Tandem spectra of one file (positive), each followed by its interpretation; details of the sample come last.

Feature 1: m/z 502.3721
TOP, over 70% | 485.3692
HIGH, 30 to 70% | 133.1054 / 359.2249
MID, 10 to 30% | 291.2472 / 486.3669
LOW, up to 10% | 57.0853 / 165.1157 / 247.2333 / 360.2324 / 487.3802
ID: Ion formula probably C27H52NO7+. A better scan would help confirm this. Observed at 2.5 min.

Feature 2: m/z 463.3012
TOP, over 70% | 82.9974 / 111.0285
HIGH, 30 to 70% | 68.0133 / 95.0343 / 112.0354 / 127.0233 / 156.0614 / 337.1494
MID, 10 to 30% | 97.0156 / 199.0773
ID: Ion formula probably C25H44NaO6+. A better scan would help confirm this. Observed at 2.6 min.

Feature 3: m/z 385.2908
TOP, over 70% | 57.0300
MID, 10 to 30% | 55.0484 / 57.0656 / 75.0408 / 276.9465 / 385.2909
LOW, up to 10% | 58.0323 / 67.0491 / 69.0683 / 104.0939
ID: Ion formula probably C20H42NaO5+. This ion alone may not settle the call. Observed at 2.6 min.

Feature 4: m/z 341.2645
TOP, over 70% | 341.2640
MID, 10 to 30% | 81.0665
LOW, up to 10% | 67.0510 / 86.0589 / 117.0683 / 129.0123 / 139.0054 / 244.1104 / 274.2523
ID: Composition C18H38NaO4+; not identified further. This ion alone may not settle the call. Observed at 2.7 min.

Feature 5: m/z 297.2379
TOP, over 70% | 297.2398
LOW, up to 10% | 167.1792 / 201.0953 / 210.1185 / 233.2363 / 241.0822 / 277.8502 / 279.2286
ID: Mass differences fit H2O to 279.2286. Low-mass fragments fit 167.1792 C12H23+. Observed at 2.7 min.

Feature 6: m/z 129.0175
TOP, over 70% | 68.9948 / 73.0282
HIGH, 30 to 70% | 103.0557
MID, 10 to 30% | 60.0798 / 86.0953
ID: Low-mass fragments fit 73.0282 C3H5O2+. Observed at 2.7 min.

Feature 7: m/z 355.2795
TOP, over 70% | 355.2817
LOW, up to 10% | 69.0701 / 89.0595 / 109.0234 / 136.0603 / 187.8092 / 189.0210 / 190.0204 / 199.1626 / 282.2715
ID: Likely siloxane background ion. A better scan would help confirm this. Confidence 0.92. Observed at 2.7 min.

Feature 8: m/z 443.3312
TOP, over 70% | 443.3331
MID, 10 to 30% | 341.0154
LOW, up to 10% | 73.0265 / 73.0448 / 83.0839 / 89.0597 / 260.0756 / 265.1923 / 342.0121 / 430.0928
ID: Likely siloxane background ion. A better scan would help confirm this. Confidence 0.93. Observed at 2.7 min.

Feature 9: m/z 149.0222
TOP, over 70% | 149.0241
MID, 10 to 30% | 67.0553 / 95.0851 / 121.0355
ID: Ion formula probably C8H5O3+. A better scan would help confirm this. Observed at 2.7 min.

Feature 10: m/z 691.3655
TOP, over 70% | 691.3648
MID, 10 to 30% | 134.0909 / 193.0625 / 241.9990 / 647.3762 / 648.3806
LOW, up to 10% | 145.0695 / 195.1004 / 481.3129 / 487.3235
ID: Mass differences fit CO2 to 647.3762. Observed at 2.8 min.

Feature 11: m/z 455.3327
TOP, over 70% | 455.3344 [precursor]
LOW, up to 10% | 69.0689 [C5H9+] / 121.0657 [C8H9O+] / 195.1330 [C10H20NaO2+]
ID: Ion formula probably C24H48NaO6+. A better scan would help confirm this. Confidence 0.81. Observed at 2.8 min.

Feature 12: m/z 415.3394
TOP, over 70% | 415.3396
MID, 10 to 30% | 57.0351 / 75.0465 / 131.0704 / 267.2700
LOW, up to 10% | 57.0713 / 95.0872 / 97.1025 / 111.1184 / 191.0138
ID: Composition C24H47O5+; not identified further. A better scan would help confirm this. Observed at 2.8 min.

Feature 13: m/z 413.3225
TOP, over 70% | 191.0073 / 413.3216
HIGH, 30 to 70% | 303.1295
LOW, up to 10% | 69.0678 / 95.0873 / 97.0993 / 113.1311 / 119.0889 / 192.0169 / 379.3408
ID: Composition C24H45O5+; not identified further. A better scan would help confirm this. Much of the strong signal is not assigned to this ion. Observed at 2.9 min.

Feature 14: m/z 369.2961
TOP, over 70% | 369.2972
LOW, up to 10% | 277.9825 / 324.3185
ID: Likely siloxane background ion. A better scan would help confirm this. Confidence 0.91. Observed at 2.9 min.

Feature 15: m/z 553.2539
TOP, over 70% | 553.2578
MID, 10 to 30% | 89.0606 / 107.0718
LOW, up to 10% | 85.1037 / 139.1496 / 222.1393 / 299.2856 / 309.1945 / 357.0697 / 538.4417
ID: Low-mass fragments fit 89.0606 C4H9O2+. Observed at 2.9 min.

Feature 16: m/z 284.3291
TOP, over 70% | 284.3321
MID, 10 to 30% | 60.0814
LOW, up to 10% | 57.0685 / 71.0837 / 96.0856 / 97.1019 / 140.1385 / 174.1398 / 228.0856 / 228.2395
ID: Composition C19H42N+; not identified further. Observed at 2.9 min.

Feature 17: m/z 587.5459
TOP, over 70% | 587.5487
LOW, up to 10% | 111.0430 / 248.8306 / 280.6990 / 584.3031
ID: Ion formula probably C36H72N2NaO2+. This ion alone may not settle the call. Observed at 3.0 min.

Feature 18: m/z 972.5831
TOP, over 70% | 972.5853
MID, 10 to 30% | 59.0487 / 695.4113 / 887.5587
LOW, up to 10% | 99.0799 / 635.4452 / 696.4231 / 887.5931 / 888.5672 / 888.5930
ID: Low-mass fragments fit 59.0487 C3H7O+. Observed at 3.1 min.

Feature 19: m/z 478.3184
TOP, over 70% | 478.3175 [precursor]
HIGH, 30 to 70% | 434.2576 [C30H32N3+]
MID, 10 to 30% | 435.2586 / 448.2711 [C31H34N3+]
LOW, up to 10% | 286.1538 / 300.1592 / 330.2000 / 332.2084 [C22H26N3+] / 390.2108 / 449.2889
ID: C33H40N3+; most likely C33H39N3 as [M+H]+. No structure assigned. Confidence 0.80. Observed at 3.2 min.
Chance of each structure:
- CCN=C1C=CC(=C(c2ccc(N(CC)CC)cc2)c2ccc(N(CC)CC)cc2)c2ccccc21 as [M+H]+ 0.39
- cascade blue, CCNc1cc(C(=C2C=CC(=[N+](CC)CC)C=C2)c2ccc(N(CC)CC)cc2)cc2ccccc12 as [M]+ 0.18
- something else 0.43

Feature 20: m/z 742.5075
TOP, over 70% | 742.5119 [precursor]
LOW, up to 10% | 107.0830 / 123.0792 [C8H11O+] / 235.1435 / 443.3043 / 497.3432 [C28H49O7+] / 640.4166 [C38H58NO7+] / 657.4310 [C39H61O8+] / 675.4492 [C39H63O9+] / 676.4403 [C38H62NO9+]
ID: Ion formula probably C40H72NO11+. A better scan would help confirm this. Confidence 0.81. Observed at 3.2 min.

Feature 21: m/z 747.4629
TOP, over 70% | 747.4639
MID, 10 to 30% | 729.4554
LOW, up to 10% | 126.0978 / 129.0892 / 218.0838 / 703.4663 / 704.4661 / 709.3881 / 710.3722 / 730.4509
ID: Composition C40H68NaO11+; not identified further. A better scan would help confirm this. Observed at 3.2 min.

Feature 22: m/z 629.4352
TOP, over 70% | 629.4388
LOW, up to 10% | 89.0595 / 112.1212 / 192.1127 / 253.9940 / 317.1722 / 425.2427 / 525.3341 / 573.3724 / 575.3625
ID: Mass differences fit C4H8 to 573.3724. Low-mass fragments fit 89.0595 C4H9O2+. Observed at 3.2 min.

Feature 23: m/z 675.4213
TOP, over 70% | 675.4191 [precursor]
MID, 10 to 30% | 67.0534 [C5H7+] / 89.0596 / 541.3417
LOW, up to 10% | 71.0867 [C5H11+] / 97.1045 / 119.0841 / 123.1210 / 241.0795 / 293.1455
ID: C40H60NaO7+; most likely C40H60O7 as [M+Na]+. No structure assigned. A better scan would help confirm this. Confidence 0.71. Observed at 3.2 min.

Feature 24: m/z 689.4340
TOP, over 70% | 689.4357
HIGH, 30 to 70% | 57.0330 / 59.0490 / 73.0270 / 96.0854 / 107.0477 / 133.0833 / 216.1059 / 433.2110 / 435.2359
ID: Low-mass fragments fit 73.0270 C3H5O2+, 59.0490 C3H7O+, 57.0330 C3H5O+. Observed at 3.3 min.

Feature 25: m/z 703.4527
TOP, over 70% | 703.4557 [precursor]
LOW, up to 10% | 119.0844 [C9H11+] / 263.1347 / 419.1809 [C24H28NaO5+] / 570.3869
ID: C42H64NaO7+; most likely C42H64O7 as [M+Na]+. No structure assigned. A better scan would help confirm this. Confidence 0.78. Observed at 3.3 min.
Chance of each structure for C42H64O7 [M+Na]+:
- CCCCCCCCCCCCCCCCCC(=O)OCC(O)C1OC(c2ccc(C)c(C)c2)OC2COC(c3ccc(C)c(C)c3)OC21 0.35
- something else 0.65

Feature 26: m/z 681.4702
TOP, over 70% | 119.0859 [C9H11+] / 681.4738 [precursor]
MID, 10 to 30% | 120.0892
LOW, up to 10% | 277.1015 / 341.2939 / 543.3478 / 563.3810
ID: Ion formula probably C35H70O10P+. Observed at 3.3 min.

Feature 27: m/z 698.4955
TOP, over 70% | 681.4692 [C42H65O7+]
HIGH, 30 to 70% | 119.0889 / 682.4744 / 698.4930 [precursor]
MID, 10 to 30% | 120.0862 / 683.4711
LOW, up to 10% | 680.4200 / 683.0197 / 683.5173 / 684.4716
ID: C42H68NO7+; most likely C42H64O7 as [M+NH4]+. No structure assigned. This ion alone may not settle the call. Confidence 0.71. Observed at 3.3 min.

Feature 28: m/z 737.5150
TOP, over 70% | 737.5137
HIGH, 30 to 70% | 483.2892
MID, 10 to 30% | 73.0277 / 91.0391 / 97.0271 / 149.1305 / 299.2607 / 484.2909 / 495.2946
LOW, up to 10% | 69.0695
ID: Low-mass fragments fit 73.0277 C3H5O2+, 69.0695 C5H9+. Observed at 3.3 min.

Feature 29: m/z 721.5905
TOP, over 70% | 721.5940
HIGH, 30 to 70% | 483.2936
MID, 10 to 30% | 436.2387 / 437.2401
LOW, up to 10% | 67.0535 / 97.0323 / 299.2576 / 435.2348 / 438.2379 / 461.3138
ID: Ion formula probably C51H77O2+. A better scan would help confirm this. Observed at 3.3 min.

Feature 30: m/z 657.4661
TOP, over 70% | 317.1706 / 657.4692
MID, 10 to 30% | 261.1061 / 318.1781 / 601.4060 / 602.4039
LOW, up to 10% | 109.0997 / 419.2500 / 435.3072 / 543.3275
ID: Mass differences fit C4H8 to 601.4060. Observed at 3.4 min.

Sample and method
Organism or sample type: Antarctic bacteria
Instrument: Agilent QTOF
Sample metadata: treatment: sodium nitroprusside (SNP)
Data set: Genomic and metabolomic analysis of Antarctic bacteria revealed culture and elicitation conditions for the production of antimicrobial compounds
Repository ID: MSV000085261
